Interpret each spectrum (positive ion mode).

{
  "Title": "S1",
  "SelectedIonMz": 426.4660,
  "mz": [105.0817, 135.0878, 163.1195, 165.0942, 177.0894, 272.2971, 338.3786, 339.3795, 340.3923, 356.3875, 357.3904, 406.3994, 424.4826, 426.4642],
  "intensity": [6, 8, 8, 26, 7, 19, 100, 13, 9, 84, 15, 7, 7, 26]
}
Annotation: Tentative composition C28H60NO+. It comes off at 9.1 min.

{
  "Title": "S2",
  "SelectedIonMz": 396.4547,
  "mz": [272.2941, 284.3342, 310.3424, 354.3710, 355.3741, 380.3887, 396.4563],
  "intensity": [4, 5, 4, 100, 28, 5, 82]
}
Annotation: Tentative composition C27H58N+. This scan alone may not settle the call. Some main peaks are unassigned, so the spectrum may be mixed. It comes off at 9.3 min.

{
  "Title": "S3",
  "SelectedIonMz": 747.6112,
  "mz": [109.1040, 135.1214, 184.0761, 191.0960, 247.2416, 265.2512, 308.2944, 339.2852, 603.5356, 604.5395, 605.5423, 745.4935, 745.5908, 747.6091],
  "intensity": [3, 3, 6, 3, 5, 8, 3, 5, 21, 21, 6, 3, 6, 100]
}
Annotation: Tentative composition C44H84NaO7+. Another ion of the same compound would help confirm this. It comes off at 10.1 min.

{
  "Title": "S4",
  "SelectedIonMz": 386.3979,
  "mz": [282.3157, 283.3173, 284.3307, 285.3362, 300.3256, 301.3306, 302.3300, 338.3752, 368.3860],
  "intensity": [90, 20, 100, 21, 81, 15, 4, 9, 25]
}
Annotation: Tentative composition C24H52NO2+. Another ion of the same compound would help confirm this. It comes off at 9.4 min.

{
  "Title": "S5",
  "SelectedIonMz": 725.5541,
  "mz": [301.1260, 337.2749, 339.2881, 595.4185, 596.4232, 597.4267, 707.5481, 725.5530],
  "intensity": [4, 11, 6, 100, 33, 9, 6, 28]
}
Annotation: Tentative composition C42H77O9+. Another ion of the same compound would help confirm this. It comes off at 9.0 min.

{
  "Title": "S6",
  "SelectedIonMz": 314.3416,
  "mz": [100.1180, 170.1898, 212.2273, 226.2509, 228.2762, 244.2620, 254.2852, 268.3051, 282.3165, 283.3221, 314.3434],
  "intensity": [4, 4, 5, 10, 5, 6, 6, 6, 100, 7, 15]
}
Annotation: Tentative composition C20H44NO+. This scan alone may not settle the call. It comes off at 9.8 min.

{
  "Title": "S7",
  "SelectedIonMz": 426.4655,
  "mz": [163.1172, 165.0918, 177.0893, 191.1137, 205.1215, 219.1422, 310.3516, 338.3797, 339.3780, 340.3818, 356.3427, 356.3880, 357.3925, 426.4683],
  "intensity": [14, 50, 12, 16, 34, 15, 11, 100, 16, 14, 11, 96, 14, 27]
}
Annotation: Tentative composition C28H60NO+. It comes off at 9.1 min.

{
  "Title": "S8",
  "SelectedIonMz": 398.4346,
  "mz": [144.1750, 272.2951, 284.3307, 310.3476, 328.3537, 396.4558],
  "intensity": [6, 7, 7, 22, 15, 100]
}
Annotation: Main product ions: 310.3476 C21H44N+, 284.3307 C19H42N+, 272.2951 C17H38NO+, 144.1750 C9H22N+. Tentative composition C26H56NO+. Some main peaks are unassigned, so the spectrum may be mixed. It comes off at 9.4 min.

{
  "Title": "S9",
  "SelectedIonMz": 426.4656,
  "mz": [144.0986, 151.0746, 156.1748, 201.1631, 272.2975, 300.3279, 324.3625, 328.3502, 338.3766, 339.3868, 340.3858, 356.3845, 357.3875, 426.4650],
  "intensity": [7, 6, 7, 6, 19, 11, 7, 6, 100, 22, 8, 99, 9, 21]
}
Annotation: Assigned ions: 324.3625 C22H46N+, 300.3279 C19H42NO+, 272.2975 C17H38NO+, 156.1748 C10H22N+. Tentative composition C28H60NO+. It comes off at 9.0 min.

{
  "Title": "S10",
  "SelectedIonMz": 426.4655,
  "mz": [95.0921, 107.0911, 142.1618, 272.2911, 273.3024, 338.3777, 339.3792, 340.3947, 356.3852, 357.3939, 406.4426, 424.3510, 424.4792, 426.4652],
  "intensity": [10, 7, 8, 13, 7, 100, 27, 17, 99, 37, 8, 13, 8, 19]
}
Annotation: Tentative composition C28H60NO+. It comes off at 9.0 min.

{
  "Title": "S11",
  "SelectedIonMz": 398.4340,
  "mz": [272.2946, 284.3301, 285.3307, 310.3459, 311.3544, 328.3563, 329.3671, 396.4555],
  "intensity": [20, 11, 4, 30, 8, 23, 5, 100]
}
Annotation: Tentative composition C26H56NO+. This scan alone may not settle the call. It comes off at 9.5 min.

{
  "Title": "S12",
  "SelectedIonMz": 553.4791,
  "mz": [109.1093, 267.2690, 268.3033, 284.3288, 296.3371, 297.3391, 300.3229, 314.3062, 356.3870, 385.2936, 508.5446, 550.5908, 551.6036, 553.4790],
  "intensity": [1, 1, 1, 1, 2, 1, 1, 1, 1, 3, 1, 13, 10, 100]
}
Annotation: Tentative composition C32H66NaO5+. Another ion of the same compound would help confirm this. It comes off at 9.6 min.

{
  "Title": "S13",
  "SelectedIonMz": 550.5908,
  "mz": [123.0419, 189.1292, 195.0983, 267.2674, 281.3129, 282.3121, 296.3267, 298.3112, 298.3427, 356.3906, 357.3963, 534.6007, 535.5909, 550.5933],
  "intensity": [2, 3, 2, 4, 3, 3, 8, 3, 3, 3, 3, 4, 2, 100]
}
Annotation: Tentative composition C37H76NO+. It comes off at 9.8 min.

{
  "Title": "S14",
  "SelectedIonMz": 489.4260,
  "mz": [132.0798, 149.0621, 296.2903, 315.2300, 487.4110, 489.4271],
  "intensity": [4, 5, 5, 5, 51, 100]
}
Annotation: Tentative composition C30H58NaO3+. Another ion of the same compound would help confirm this. It comes off at 9.4 min.

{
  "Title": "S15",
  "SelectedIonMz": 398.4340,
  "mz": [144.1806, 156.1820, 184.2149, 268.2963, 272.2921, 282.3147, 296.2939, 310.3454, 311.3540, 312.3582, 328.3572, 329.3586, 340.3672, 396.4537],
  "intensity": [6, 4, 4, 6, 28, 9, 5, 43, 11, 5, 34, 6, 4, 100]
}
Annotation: Tentative composition C26H56NO+. This scan alone may not settle the call. It comes off at 9.5 min.

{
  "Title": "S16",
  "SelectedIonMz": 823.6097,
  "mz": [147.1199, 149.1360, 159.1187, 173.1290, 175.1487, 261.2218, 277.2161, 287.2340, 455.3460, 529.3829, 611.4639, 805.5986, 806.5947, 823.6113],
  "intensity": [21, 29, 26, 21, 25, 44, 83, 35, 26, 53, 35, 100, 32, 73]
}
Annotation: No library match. No formula scored well. By mass alone: 159.1187 C12H15+. It comes off at 9.2 min.

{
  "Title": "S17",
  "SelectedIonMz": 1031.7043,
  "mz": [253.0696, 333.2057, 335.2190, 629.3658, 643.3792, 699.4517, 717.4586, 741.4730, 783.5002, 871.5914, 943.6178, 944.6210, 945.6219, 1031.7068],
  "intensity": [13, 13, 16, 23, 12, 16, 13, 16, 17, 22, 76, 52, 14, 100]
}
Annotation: Tentatively mannosyl undecaprenyl phosphate, CC(C)=CCCC(C)=CCCC(C)=CCCC(C)=CCCC(C)=CCCC(C)=CCCC(C)=CCCC(C)=CCCC(C)=CCCC(C)=CCCC(C)=CCOP(=O)(O)OC1OC(CO)C(O)C(O)C1O or a related isomer (C61H101O9P, [M+Na]+). Another ion of the same compound would help confirm this. It comes off at 8.8 min.

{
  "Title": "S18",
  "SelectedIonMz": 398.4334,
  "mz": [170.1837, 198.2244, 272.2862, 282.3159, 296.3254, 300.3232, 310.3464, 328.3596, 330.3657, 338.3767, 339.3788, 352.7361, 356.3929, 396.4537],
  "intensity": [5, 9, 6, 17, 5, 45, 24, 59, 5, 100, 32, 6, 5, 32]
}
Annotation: Tentative composition C26H56NO+. This scan alone may not settle the call. It comes off at 10.1 min.

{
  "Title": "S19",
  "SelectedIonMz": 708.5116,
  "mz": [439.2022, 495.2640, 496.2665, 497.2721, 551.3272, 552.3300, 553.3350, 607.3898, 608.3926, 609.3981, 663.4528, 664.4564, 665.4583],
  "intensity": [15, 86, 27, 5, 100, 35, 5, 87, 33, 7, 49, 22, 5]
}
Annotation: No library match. Ranked ion formulas (unconfirmed): C37H75NO9P+, score 0.10. It comes off at 10.2 min.

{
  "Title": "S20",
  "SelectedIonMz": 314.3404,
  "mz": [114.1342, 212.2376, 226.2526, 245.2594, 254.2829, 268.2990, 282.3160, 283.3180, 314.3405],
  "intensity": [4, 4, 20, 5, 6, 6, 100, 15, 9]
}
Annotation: Tentative composition C20H44NO+. This scan alone may not settle the call. It comes off at 9.8 min.

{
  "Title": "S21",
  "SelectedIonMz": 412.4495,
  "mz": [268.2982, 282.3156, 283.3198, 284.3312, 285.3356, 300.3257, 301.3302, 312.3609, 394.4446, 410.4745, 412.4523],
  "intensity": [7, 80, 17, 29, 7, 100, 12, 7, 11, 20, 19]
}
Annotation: Assigned ions: 300.3257 C19H42NO+, 282.3156 C19H40N+. Tentative composition C27H58NO+. It comes off at 10.2 min.

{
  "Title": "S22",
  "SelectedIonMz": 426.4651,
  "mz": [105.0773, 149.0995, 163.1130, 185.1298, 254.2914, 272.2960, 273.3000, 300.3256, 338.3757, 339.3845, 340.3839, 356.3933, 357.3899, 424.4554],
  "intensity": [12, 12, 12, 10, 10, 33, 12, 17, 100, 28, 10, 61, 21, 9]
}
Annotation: Tentative composition C28H60NO+. This scan alone may not settle the call. It comes off at 8.8 min.

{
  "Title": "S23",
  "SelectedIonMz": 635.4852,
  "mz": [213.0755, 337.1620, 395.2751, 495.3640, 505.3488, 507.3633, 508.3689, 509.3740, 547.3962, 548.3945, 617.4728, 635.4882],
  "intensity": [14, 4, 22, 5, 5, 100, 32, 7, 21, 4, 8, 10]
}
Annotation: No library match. Ranked ion formulas (unconfirmed): C33H67N2O9+, score 0.33. It comes off at 8.9 min.

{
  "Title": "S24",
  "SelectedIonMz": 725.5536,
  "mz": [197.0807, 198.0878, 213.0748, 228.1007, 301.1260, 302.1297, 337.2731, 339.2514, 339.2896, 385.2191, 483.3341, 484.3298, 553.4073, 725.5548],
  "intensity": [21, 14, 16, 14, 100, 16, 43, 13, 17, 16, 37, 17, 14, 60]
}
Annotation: Tentative composition C42H77O9+. Another ion of the same compound would help confirm this. It comes off at 9.0 min.

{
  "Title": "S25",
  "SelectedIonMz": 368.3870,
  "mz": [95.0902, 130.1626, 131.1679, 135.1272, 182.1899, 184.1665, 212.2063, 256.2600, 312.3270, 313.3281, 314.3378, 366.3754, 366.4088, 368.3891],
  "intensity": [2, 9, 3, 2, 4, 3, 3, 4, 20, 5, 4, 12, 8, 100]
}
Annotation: Tentative composition C24H50NO+. This scan alone may not settle the call. It comes off at 9.2 min.

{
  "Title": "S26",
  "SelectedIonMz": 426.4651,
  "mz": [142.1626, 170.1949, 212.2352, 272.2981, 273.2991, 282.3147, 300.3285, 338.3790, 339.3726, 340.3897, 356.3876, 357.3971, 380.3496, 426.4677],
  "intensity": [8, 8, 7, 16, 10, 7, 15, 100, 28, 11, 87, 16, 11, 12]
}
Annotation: Main product ions: 338.3790 C23H48N+, 300.3285 C19H42NO+. Tentative composition C28H60NO+. It comes off at 9.0 min.

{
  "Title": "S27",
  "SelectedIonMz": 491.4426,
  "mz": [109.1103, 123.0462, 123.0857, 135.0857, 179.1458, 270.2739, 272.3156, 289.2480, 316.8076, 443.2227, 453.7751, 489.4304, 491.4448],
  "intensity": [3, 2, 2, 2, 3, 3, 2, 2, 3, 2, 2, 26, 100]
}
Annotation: Tentative composition C30H60NaO3+. This scan alone may not settle the call. It comes off at 9.6 min.

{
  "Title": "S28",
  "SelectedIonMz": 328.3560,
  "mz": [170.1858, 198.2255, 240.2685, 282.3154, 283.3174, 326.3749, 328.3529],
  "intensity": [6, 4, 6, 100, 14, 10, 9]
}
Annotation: C21H46NO+; most likely C21H45NO as [M+H]+. No structure assigned. This scan alone may not settle the call. It comes off at 10.1 min.

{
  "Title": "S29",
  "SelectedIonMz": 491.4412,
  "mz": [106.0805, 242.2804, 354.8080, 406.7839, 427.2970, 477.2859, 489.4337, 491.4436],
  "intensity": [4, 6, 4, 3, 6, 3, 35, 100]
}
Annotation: Tentative composition C30H60NaO3+. This scan alone may not settle the call. It comes off at 9.6 min.

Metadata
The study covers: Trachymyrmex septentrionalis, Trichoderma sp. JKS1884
Mass spectrometer: maXis
Time: day 4
Treatment: PBS control
Material: fungus garden
Extract: dichloromethane:methanol 2:1
Project: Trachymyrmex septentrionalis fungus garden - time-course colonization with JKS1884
